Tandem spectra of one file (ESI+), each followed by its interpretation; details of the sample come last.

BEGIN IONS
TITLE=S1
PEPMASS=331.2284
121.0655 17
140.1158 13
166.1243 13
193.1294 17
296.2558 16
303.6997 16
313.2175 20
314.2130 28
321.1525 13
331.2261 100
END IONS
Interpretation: Tentative composition C21H31O3+. Some main peaks are unassigned, so the spectrum may be mixed. Eluted at 4.6 min.

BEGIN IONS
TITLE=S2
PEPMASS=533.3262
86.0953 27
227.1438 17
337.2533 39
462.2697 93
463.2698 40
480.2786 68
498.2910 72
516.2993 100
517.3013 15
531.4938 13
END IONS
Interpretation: [M+NH4]+ of C26H45NO7S; a weak lead is Taurocholic acid, CC(CCC(=O)NCCS(=O)(=O)O)C1CCC2C3C(O)CC4CC(O)CCC4(C)C3CC(O)C12C or something close to it. Class: Steroids and steroid derivatives. (p = 0.67). Eluted at 4.6 min.
Ranked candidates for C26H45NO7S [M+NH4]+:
- Taurocholic acid, CC(CCC(=O)NCCS(=O)(=O)O)C1CCC2C3C(O)CC4CC(O)CCC4(C)C3CC(O)C12C, p=0.20
- CC(CCC(=O)NCCS(=O)(=O)O)C1CCC2C3C(O)CC4CC(O)CCC4(C)C3(O)CCC12C, p=0.03
- something else, p=0.77
Fragment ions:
- 516.2993: C26H46NO7S+ (loss of NH3)
- 498.2910: C26H44NO6S+ (loss of H2O + NH3)
- 480.2786: C26H42NO5S+ (loss of 2 H2O + NH3)
- 463.2698: C23H43O7S+ (loss of C3H6N2)
- 462.2697: C26H40NO4S+ (loss of H9NO3)
- 227.1438: C16H19O+
- 86.0953: C5H12N+

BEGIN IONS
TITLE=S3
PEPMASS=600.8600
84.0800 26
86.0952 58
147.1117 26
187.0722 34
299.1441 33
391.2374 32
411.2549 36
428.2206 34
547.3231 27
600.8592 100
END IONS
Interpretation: By mass alone: 147.1117 C6H15N2O2+, 86.0952 C5H12N+, 84.0800 C5H10N+. Commonly read as 86.0952 (leucine or isoleucine immonium), 84.0800 (lysine or pipecolate immonium), though other structures fit. No formula scored well. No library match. Eluted at 4.6 min.

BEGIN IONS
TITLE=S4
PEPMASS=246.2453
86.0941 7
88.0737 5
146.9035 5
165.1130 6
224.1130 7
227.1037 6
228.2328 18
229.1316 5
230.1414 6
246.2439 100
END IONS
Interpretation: Tentative composition C14H32NO2+. This scan alone may not settle the call. Eluted at 4.7 min.

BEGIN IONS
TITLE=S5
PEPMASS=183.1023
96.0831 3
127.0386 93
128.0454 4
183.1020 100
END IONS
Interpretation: Ion C10H15O3+, likely [M+H]+ of C10H14O3; structure open. This scan alone may not settle the call. (p = 0.92). Eluted at 4.7 min.
Fragment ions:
- 183.1020: C10H15O3+ precursor
- 127.0386: C6H7O3+ (loss of C4H8)

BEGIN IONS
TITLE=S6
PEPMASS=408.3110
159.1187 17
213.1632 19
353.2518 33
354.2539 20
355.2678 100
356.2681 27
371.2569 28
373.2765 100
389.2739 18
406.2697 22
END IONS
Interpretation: Composition C24H42NO4+; not identified further. Some main peaks are unassigned, so the spectrum may be mixed. Eluted at 4.8 min.

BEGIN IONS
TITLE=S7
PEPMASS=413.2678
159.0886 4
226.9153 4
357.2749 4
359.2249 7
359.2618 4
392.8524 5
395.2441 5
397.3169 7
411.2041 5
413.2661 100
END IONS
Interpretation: Tentative composition C24H38NaO4+. This scan alone may not settle the call. Eluted at 4.8 min.

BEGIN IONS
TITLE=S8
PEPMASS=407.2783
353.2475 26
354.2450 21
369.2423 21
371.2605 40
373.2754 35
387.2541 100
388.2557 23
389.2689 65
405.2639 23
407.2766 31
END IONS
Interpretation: Composition C24H39O5+; not identified further. Eluted at 4.8 min.

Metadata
Source: Mus musculus
Instrument: maXis
Preparation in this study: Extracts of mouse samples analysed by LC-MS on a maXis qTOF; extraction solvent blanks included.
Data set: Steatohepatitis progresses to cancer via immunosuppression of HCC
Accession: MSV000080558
